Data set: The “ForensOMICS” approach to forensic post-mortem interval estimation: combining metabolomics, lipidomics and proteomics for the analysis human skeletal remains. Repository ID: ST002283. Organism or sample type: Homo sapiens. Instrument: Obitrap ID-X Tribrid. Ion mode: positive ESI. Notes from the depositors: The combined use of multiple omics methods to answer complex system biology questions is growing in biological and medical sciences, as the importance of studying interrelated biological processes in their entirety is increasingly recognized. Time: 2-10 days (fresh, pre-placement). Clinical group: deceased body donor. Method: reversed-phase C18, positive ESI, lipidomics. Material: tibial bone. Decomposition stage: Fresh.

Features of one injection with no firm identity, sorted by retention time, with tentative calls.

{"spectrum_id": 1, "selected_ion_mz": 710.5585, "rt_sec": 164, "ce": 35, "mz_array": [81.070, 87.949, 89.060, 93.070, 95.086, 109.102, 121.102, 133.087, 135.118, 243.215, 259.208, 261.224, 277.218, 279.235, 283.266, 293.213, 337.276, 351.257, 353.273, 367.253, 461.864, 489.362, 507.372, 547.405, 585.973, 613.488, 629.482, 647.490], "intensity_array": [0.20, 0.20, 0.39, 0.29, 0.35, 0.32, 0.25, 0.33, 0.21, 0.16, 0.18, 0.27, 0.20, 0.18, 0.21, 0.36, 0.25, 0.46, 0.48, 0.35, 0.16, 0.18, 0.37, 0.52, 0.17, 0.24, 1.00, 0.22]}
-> Best ion formula, uncertain: C41H76NO8+. This scan alone may not settle the call.

{"spectrum_id": 2, "selected_ion_mz": 687.4828, "rt_sec": 164, "ce": 35, "mz_array": [89.060, 96.031, 126.968, 133.086, 134.937, 177.113, 273.995, 335.220, 375.254, 375.364, 507.370, 547.362, 580.170, 587.204, 599.393, 658.838, 669.472, 687.482], "intensity_array": [0.02, 0.01, 0.02, 0.03, 0.02, 0.02, 0.01, 0.02, 0.02, 0.02, 0.01, 0.01, 0.01, 0.02, 0.06, 0.01, 0.05, 1.00], "ann": ["", "", "", "", "", "", "", "C18H32NaO4+", "C23H35O4+", "", "C30H51O6+", "", "", "", "C34H56NaO7+ (C5H12O lost)", "", "C39H66NaO7+ (H2O lost)", "C39H68NaO8+ (precursor)"]}
-> Likely formula C39H68O8 ([M+Na]+, ion C39H68NaO8+). This scan alone may not settle the call. Estimated probability 0.80.

{"spectrum_id": 3, "selected_ion_mz": 482.3636, "rt_sec": 164, "ce": 35, "mz_array": [69.070, 71.086, 85.101, 86.096, 87.044, 89.060, 97.101, 103.039, 104.107, 115.087, 125.000, 131.071, 133.086, 177.112, 184.074, 191.091, 195.123, 198.227, 221.138, 227.201, 239.149, 283.176, 297.154, 332.987, 341.306, 465.345, 465.380, 482.362], "intensity_array": [0.06, 0.31, 0.17, 0.11, 0.05, 1.00, 0.04, 0.09, 0.75, 0.03, 0.10, 0.03, 0.82, 0.25, 0.20, 0.04, 0.06, 0.03, 0.03, 0.18, 0.06, 0.87, 0.06, 0.03, 0.07, 0.04, 0.58, 0.56], "ann": ["C5H9+", "C5H11+", "C6H13+", "C5H12N+", "C4H7O2+", "", "C7H13+", "C4H7O3+", "C5H14NO+", "", "C2H6O4P+", "", "", "", "C5H15NO4P+", "", "", "", "", "C14H27O2+", "", "", "", "", "C21H41O3+", "", "", "C24H53NO6P+ (precursor)"]}
-> Best ion formula, uncertain: C24H53NO6P+. Estimated probability 0.51. The spectrum may be mixed.

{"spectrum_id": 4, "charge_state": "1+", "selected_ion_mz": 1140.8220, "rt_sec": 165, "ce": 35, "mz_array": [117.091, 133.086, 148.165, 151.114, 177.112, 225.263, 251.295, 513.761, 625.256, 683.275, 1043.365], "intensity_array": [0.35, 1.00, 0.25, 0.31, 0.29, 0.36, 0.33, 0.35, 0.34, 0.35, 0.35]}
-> Tentatively Polyethylene glycol cetyl ether, CCCCCCCCCCCCCCCCOCCOCCOCCOCCOCCOCCOCCOCCOCCOCCOCCOCCOCCOCCOCCOCCOCCOCCOCCOCCO or a related isomer (C56H114O21, [M+NH4]+). Some main peaks are unassigned, so the spectrum may be mixed.

{"spectrum_id": 5, "charge_state": "1+", "selected_ion_mz": 516.3912, "rt_sec": 166, "ce": 35, "mz_array": [81.070, 83.086, 89.060, 89.935, 93.070, 95.086, 97.101, 116.017, 125.096, 135.117, 171.102, 189.112, 227.128, 245.139, 311.259, 434.795, 481.354], "intensity_array": [0.13, 0.09, 0.06, 0.04, 0.04, 0.05, 0.14, 0.05, 0.27, 0.07, 0.09, 0.16, 0.74, 0.33, 0.38, 0.05, 1.00], "ann": ["C6H9+", "C6H11+", "", "", "C7H9+", "C7H11+", "C7H13+", "", "C8H13O+", "", "C9H15O3+", "C9H17O4+", "C12H19O4+", "C12H21O5+", "C19H35O3+", "", "C28H49O6+ (H2O + NH3 lost)"]}
-> Best ion formula, uncertain: C28H54NO7+.

{"spectrum_id": 6, "selected_ion_mz": 533.2804, "rt_sec": 166, "ce": 35, "mz_array": [88.121, 89.060, 133.086, 143.897, 159.191, 177.963, 433.156, 437.887, 533.281], "intensity_array": [0.01, 0.04, 0.03, 0.01, 0.02, 0.02, 0.11, 0.02, 1.00], "ann": ["", "", "", "", "", "", "C28H21N2O3+", "", "C35H37N2O3+ (precursor)"]}
-> Best ion formula, uncertain: C35H37N2O3+. Estimated probability 0.59. The spectrum may be mixed.
Possible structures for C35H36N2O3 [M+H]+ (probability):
2-Anilino-3-methyl-6-(dibutylamino)fluoran, CCCCN(CCCC)c1ccc2c(c1)Oc1cc(C)c(Nc3ccccc3)cc1C21OC(=O)c2ccccc21: 0.11
CCCCCCN(CC)c1ccc2c(c1)Oc1cc(C)c(Nc3ccccc3)cc1C21OC(=O)c2ccccc21: 0.08
CCN(CCCC(C)C)c1ccc2c(c1)Oc1cc(C)c(Nc3ccccc3)cc1C21OC(=O)c2ccccc21 (in silico): 0.06
CCCCCCN(CC)c1ccc(C)c(Nc2ccc3c(c2)C2(OC(=O)c4ccccc42)c2ccccc2O3)c1: 0.04
not listed: 0.71

{"spectrum_id": 7, "selected_ion_mz": 480.3705, "rt_sec": 166, "ce": 35, "mz_array": [70.065, 78.105, 85.101, 89.060, 124.994, 133.086, 134.066, 149.024, 193.029, 274.109, 293.176, 306.346, 308.295, 339.292, 398.069, 435.368, 462.525], "intensity_array": [0.82, 0.18, 0.30, 0.47, 0.17, 0.22, 0.21, 1.00, 0.18, 0.21, 0.24, 0.21, 0.34, 0.28, 0.22, 0.24, 0.18], "ann": ["C4H8N+", "", "C6H13+", "", "", "", "", "C8H5O3+", "", "", "C17H25O4+", "", "C20H38NO+", "", "", "", ""]}
-> Best ion formula, uncertain: C28H50NO5+. Estimated probability 0.56. The spectrum may be mixed.

{"spectrum_id": 8, "selected_ion_mz": 710.5576, "rt_sec": 167, "ce": 35, "mz_array": [81.070, 89.060, 93.071, 95.086, 104.064, 129.887, 133.087, 163.108, 177.113, 179.145, 191.978, 261.224, 277.218, 323.948, 337.276, 351.257, 353.270, 507.371, 547.403, 613.485, 629.485, 647.492, 685.554, 710.552], "intensity_array": [0.29, 0.45, 0.38, 0.35, 0.22, 0.23, 0.28, 0.23, 0.35, 0.31, 0.21, 0.26, 0.59, 0.26, 0.25, 0.48, 0.28, 0.53, 0.47, 0.39, 1.00, 0.35, 0.27, 0.35], "ann": ["C6H9+", "", "C7H9+", "C7H11+", "", "", "", "", "", "", "C4H2NO8+", "", "", "", "C24H35N+•", "C24H33NO+•", "C21H37O4+", "", "", "C39H65O5+ (C2H11NO3 lost)", "", "", "", "C41H76NO8+ (precursor)"]}
-> Best ion formula, uncertain: C41H76NO8+. This scan alone may not settle the call. Estimated probability 0.74.

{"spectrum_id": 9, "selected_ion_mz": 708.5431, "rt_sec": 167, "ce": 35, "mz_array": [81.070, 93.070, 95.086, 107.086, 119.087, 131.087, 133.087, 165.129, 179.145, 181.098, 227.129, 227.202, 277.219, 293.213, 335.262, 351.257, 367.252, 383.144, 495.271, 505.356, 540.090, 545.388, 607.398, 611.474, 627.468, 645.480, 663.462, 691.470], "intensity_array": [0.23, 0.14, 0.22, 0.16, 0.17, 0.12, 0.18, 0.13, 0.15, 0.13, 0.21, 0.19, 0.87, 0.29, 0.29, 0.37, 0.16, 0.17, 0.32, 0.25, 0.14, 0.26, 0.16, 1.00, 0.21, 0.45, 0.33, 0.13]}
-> Best ion formula, uncertain: C41H74NO8+. The call may need more than this one scan.

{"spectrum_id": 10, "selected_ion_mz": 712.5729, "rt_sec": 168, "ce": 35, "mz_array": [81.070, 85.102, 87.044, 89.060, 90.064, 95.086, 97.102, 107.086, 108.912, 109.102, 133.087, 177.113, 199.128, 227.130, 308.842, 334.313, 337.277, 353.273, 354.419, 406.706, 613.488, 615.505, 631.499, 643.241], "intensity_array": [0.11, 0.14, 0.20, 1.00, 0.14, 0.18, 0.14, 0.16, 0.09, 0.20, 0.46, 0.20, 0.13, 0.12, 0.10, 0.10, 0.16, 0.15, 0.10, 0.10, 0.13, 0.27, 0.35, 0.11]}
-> By mass alone: 109.102 C8H13+, 97.102 C7H13+, 95.086 C7H11+, 89.060 C4H9O2+, 87.044 C4H7O2+, 85.102 C6H13+, 81.070 C6H9+. The spectrum may be mixed.

{"spectrum_id": 11, "selected_ion_mz": 682.5272, "rt_sec": 169, "ce": 35, "mz_array": [81.070, 85.101, 87.044, 89.060, 95.086, 109.101, 131.070, 133.086, 134.090, 135.117, 177.112, 221.139, 277.215, 293.212, 311.307, 337.274, 351.256, 353.270, 379.929, 507.369, 546.357, 582.239, 611.465, 613.476, 629.479, 647.488, 653.039, 682.526], "intensity_array": [0.16, 0.11, 0.20, 1.00, 0.09, 0.12, 0.06, 0.58, 0.09, 0.06, 0.20, 0.09, 0.06, 0.12, 0.06, 0.09, 0.06, 0.07, 0.06, 0.10, 0.07, 0.06, 0.08, 0.07, 0.15, 0.07, 0.06, 0.12], "ann": ["C6H9+", "C6H13+", "C4H7O2+", "", "C7H11+", "C8H13+", "C6H11O3+", "", "", "", "", "", "C18H29O2+", "C18H29O3+", "", "C21H37O3+", "", "C21H37O4+", "", "C30H51O6+", "", "", "C39H63O5+ (H9NO3 lost)", "", "C39H65O6+ (2 H2O + NH3 lost)", "C39H67O7+ (H2O + NH3 lost)", "", "C39H72NO8+ (precursor)"]}
-> Best ion formula, uncertain: C39H72NO8+. This ion alone may not settle the call. Estimated probability 0.55. The spectrum may be mixed.

{"spectrum_id": 12, "selected_ion_mz": 480.3707, "rt_sec": 170, "ce": 35, "mz_array": [69.070, 70.065, 71.086, 85.101, 89.060, 131.149, 133.086, 149.023, 177.112, 204.778, 239.149, 282.906, 381.378, 463.402], "intensity_array": [0.45, 0.49, 0.62, 0.60, 0.92, 0.29, 0.51, 1.00, 0.28, 0.29, 0.59, 0.39, 0.34, 0.32], "ann": ["C5H9+", "", "C5H11+", "C6H13+", "", "", "", "C8H5O3+", "", "", "", "", "", ""]}
-> Best ion formula, uncertain: C28H50NO5+. This scan alone may not settle the call. Estimated probability 0.75. The spectrum may be mixed.

{"spectrum_id": 13, "selected_ion_mz": 516.3915, "rt_sec": 170, "ce": 35, "mz_array": [75.886, 95.086, 123.081, 125.096, 146.066, 169.167, 227.128, 243.124, 245.139, 278.000, 285.757, 311.258, 313.275, 319.935, 358.418, 388.345, 399.373, 403.323, 416.344, 469.533, 481.354, 481.389], "intensity_array": [0.17, 0.24, 0.22, 0.19, 0.16, 0.18, 0.44, 0.22, 0.33, 0.14, 0.16, 0.24, 0.40, 0.15, 0.15, 0.18, 0.16, 0.16, 0.17, 0.16, 1.00, 0.22], "ann": ["", "C7H11+", "C8H11O+", "C8H13O+", "", "", "C12H19O4+", "C12H19O5+", "C12H21O5+", "", "", "C19H35O3+", "C19H37O3+", "", "", "", "", "C26H43O3+", "", "", "C28H49O6+ (H2O + NH3 lost)", ""]}
-> Best ion formula, uncertain: C28H54NO7+.

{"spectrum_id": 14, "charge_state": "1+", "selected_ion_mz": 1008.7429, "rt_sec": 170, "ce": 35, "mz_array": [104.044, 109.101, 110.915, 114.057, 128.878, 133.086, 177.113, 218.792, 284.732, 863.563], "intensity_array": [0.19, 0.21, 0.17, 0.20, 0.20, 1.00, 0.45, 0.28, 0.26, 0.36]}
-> By mass alone: 133.086 C6H13O3+, 109.101 C8H13+.

{"spectrum_id": 15, "charge_state": "1+", "selected_ion_mz": 684.5431, "rt_sec": 171, "ce": 35, "mz_array": [81.070, 89.060, 93.070, 95.086, 97.101, 107.086, 109.102, 121.102, 125.097, 135.117, 147.117, 161.133, 170.119, 229.144, 277.218, 311.259, 337.275, 339.291, 351.254, 353.270, 491.375, 531.409, 587.467, 606.515, 613.486, 631.495, 666.533, 684.544], "intensity_array": [0.32, 0.26, 0.27, 0.23, 0.13, 0.16, 0.35, 0.15, 0.12, 0.12, 0.15, 0.14, 0.17, 0.22, 0.18, 0.14, 0.49, 0.34, 0.17, 0.18, 0.12, 0.24, 0.14, 0.12, 0.12, 0.35, 0.18, 1.00], "ann": ["C6H9+", "", "C7H9+", "C7H11+", "C7H13+", "C8H11+", "C8H13+", "", "C8H13O+", "", "C11H15+", "C12H17+", "C9H16NO2+", "C12H21O4+", "", "C19H35O3+", "C21H37O3+", "C24H37N+•", "C21H35O4+", "C21H37O4+", "", "", "C37H63O5+ (C2H11NO3 lost)", "", "", "C39H67O6+ (2 H2O + NH3 lost)", "C39H72NO7+ (H2O lost)", "C39H74NO8+ (precursor)"]}
-> Best ion formula, uncertain: C39H74NO8+. This scan alone may not settle the call. Estimated probability 0.76.

{"spectrum_id": 16, "charge_state": "1+", "selected_ion_mz": 920.6898, "rt_sec": 171, "ce": 35, "mz_array": [117.091, 117.112, 124.873, 133.086, 134.090, 141.913, 149.811, 156.863, 175.097, 177.112, 182.810, 221.138, 294.955, 675.531, 904.667], "intensity_array": [0.24, 0.08, 0.09, 1.00, 0.14, 0.10, 0.11, 0.11, 0.14, 0.47, 0.13, 0.15, 0.13, 0.17, 0.64], "ann": ["C6H13O2+", "", "", "C6H13O3+", "", "", "", "", "C8H15O4+", "C8H17O4+", "", "C10H21O5+", "", "", ""]}
-> Tentatively CCCCCCCCCCCCCCCCOCCOCCOCCOCCOCCOCCOCCOCCOCCOCCOCCOCCOCCOCCOCCO or a related isomer (C46H94O16, [M+NH4]+). This scan alone may not settle the call. Estimated probability 0.50.
Possible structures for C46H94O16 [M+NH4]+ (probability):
CCCCCCCCCCCCCCCCOCCOCCOCCOCCOCCOCCOCCOCCOCCOCCOCCOCCOCCOCCOCCO: 0.30
not listed: 0.70

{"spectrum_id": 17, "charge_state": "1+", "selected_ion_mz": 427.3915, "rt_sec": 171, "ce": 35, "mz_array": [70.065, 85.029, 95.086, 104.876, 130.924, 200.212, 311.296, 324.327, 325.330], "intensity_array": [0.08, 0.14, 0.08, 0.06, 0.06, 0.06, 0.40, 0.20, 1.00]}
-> Best ion formula, uncertain: C25H51N2O3+. This scan alone may not settle the call. Some main peaks are unassigned, so the spectrum may be mixed.

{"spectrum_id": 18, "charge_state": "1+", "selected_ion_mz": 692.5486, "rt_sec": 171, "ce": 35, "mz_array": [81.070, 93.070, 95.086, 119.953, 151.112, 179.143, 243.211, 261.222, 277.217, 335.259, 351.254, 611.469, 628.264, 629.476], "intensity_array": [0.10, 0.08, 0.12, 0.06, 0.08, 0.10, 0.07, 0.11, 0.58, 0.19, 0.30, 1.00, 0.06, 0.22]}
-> By mass alone: 151.112 C10H15O+, 95.086 C7H11+, 93.070 C7H9+, 81.070 C6H9+.

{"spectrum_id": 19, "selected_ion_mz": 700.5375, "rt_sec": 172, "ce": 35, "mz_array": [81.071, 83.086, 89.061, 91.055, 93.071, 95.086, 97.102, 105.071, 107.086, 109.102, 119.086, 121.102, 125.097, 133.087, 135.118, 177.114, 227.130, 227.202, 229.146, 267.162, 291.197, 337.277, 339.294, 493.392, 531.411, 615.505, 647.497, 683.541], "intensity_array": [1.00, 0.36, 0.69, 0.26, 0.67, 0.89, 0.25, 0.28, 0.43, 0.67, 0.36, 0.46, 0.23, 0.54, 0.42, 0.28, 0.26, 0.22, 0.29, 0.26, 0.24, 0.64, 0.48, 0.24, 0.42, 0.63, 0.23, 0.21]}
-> By mass alone: 97.102 C7H13+, 93.071 C7H9+, 91.055 C7H7+, 83.086 C6H11+, 81.071 C6H9+.
